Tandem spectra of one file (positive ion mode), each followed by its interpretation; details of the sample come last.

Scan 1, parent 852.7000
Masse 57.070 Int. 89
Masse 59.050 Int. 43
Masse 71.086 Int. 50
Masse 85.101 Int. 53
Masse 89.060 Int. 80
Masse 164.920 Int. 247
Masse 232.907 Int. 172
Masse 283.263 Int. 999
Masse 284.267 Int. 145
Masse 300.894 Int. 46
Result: By mass alone: 89.060 C4H9O2+, 85.101 C6H13+, 71.086 C5H11+, 57.070 C4H9+. RT = 7.6 min

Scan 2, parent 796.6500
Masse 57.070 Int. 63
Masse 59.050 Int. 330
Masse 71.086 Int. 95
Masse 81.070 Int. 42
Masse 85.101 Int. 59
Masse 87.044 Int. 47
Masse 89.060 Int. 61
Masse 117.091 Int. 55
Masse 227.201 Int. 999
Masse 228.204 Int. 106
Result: Likely CCCCCCCCCCCCCOCCOCCOCCOCCOCCOCCOCCOCCOCCOC(=O)CCCCCCCCCCC or a close isomer (C43H86O11, [M+NH4]+). RT = 6.4 min.
Fragment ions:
57.070 C4H9+
59.050 C3H7O+
71.086 C5H11+
81.070 C6H9+
85.101 C6H13+
87.044 C4H7O2+
117.091 C6H13O2+
227.201 C14H27O2+
Structure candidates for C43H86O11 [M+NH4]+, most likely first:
CCCCCCCCCCCCCOCCOCCOCCOCCOCCOCCOCCOCCOCCOC(=O)CCCCCCCCCCC, p=0.71
something else, p=0.29

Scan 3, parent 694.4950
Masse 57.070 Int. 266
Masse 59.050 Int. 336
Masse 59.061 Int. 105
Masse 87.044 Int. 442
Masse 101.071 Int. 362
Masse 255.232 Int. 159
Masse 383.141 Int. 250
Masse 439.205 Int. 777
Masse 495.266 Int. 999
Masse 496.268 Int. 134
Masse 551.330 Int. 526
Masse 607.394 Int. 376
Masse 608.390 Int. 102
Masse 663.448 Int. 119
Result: By mass alone: 101.071 C4H9N2O+, 87.044 C4H7O2+, 59.061 C2H7N2+, 59.050 C3H7O+, 57.070 C4H9+. RT = 7.2 min

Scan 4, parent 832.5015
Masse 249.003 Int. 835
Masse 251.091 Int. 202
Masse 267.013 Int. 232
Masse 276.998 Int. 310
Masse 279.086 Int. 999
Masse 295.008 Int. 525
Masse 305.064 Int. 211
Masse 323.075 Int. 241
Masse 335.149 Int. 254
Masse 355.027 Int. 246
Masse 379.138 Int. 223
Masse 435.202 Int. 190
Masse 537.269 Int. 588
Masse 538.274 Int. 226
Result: No confident match or formula. RT = 5.8 min

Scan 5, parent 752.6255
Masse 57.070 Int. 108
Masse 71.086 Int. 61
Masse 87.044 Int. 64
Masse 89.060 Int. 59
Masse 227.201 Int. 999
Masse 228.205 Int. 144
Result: Likely CCCCCCCCCCCCCOCCOCCOCCOCCOCCOCCOCCOCCOC(=O)CCCCCCCCCCC or a close isomer (C41H82O10, [M+NH4]+). RT = 6.4 min.
Fragment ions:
57.070 C4H9+
71.086 C5H11+
87.044 C4H7O2+
227.201 C14H27O2+
Structure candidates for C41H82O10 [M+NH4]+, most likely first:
CCCCCCCCCCCCCOCCOCCOCCOCCOCCOCCOCCOCCOC(=O)CCCCCCCCCCC, p=0.77
something else, p=0.23

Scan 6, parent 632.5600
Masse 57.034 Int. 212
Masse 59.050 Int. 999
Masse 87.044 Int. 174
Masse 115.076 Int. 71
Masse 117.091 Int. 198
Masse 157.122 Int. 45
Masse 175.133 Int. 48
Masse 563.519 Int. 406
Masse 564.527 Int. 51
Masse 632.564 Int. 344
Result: Tentative composition C38H75NNaO4+. Another ion of the same compound would help confirm this. RT = 7.4 min.
Fragment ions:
57.034 C3H5O+
59.050 C3H7O+
87.044 C4H7O2+
115.076 C6H11O2+
117.091 C6H13O2+
157.122 C9H17O2+
175.133 C9H19O3+
632.564 C38H75NNaO4+ (precursor)

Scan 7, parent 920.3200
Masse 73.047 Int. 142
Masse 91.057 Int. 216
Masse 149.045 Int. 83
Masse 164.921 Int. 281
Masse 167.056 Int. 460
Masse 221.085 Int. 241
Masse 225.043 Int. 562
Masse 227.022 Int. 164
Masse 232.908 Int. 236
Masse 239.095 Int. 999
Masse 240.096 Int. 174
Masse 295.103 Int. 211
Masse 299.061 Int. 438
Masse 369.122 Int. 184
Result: Reads as siloxane background ion. RT = 7.6 min

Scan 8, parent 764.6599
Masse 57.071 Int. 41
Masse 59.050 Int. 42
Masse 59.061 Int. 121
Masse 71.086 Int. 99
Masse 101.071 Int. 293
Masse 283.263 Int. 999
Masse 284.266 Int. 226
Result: By mass alone: 101.071 C4H9N2O+, 71.086 C5H11+, 59.061 C2H7N2+. RT = 7.6 min

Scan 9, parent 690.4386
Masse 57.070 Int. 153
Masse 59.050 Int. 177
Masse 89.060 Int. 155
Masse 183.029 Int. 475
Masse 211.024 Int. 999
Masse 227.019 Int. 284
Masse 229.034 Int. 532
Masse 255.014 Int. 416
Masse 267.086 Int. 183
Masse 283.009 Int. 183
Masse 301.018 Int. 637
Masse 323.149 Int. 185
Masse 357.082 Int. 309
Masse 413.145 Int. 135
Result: By mass alone: 89.060 C4H9O2+, 59.050 C3H7O+, 57.070 C4H9+. Commonly read as 89.060 (polyethylene glycol unit), though other structures fit. RT = 5.6 min

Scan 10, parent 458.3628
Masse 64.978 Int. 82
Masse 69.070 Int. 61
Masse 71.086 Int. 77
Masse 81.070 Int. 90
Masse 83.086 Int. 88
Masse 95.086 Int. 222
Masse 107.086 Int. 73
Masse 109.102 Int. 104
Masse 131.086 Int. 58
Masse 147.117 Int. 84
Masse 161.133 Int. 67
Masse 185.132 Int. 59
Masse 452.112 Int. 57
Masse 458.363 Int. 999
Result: Tentative composition C29H48NO3+. RT = 6.7 min.
Fragment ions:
69.070 C5H9+
71.086 C5H11+
81.070 C6H9+
83.086 C6H11+
95.086 C7H11+
107.086 C8H11+
109.102 C8H13+
131.086 C10H11+
147.117 C11H15+
161.133 C12H17+
185.132 C14H17+
458.363 C29H48NO3+ (precursor)

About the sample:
Species: Homo sapiens
Acquired on: Q Exactive
Method: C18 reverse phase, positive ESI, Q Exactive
Extract: ethanol-water (9:1)
Time: day 5
Material: feces
